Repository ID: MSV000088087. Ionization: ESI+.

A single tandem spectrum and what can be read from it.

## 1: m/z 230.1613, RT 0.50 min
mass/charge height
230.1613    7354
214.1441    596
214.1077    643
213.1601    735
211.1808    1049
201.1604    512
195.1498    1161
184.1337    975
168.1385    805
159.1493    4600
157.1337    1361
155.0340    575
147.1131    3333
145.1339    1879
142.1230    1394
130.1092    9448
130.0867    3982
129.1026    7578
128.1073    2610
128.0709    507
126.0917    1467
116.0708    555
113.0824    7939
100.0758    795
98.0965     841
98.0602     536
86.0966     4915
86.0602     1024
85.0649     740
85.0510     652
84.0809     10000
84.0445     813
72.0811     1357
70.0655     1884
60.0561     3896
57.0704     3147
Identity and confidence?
Tentative composition C9H20N5O2+. Confidence 0.55.
Peaks:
  57.0704 C4H9+
  70.0655 C4H8N+
  72.0811 C4H10N+
  84.0445 C4H6NO+
  84.0809 C5H10N+
  85.0649 C5H9O+
  86.0602 C4H8NO+
  86.0966 C5H12N+
  98.0602 C5H8NO+
  98.0965 C6H12N+
  100.0758 C5H10NO+
  113.0824 C4H9N4+
  116.0708 C5H10NO2+
  126.0917 C7H12NO+
  128.0709 C6H10NO2+
  128.1073 C7H14NO+
  129.1026 C6H13N2O+
  130.0867 C6H12NO2+
  145.1339 C7H17N2O+ (loss of C2H3N3O)
  147.1131 C6H15N2O2+ (loss of C3H5N3)
  157.1337 C8H17N2O+ (loss of CH3N3O)
  159.1493 C8H19N2O+ (loss of CHN3O)
  230.1613 precursor
